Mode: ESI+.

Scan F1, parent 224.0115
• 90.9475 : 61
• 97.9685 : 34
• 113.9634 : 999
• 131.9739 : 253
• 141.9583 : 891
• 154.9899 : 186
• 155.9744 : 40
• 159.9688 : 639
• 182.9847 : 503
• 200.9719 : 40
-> Likely inorganic or metal-containing ion. Elutes at 794 s.

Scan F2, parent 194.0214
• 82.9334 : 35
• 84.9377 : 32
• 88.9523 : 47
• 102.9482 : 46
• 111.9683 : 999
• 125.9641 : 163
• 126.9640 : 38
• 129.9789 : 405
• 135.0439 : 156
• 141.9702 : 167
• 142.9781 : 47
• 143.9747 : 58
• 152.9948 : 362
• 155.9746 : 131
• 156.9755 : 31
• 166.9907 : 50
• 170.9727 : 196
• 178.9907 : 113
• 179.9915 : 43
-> Likely inorganic or metal-containing ion. Elutes at 794 s.

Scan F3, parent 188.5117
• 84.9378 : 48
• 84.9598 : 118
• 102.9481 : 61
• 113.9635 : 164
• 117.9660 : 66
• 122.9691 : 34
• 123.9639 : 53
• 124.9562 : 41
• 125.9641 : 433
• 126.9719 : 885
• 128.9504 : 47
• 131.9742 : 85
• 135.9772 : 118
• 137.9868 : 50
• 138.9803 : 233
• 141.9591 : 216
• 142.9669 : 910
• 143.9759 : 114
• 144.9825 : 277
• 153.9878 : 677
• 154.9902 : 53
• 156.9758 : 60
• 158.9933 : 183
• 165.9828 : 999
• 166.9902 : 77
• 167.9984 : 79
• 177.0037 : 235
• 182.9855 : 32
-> Likely inorganic or metal-containing ion. Elutes at 798 s.

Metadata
Source given for the study: environmental samples
Mass spectrometer: Q Exactive
Study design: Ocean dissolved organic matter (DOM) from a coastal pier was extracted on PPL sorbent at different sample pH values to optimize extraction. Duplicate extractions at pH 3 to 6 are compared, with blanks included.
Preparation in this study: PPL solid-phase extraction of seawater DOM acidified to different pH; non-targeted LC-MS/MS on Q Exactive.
Sample: material: seawater dissolved organic matter; setting: coastal pier, seawater; extract: PPL solid-phase extraction at pH 4; treatment: sample pH 4 before extraction
Title: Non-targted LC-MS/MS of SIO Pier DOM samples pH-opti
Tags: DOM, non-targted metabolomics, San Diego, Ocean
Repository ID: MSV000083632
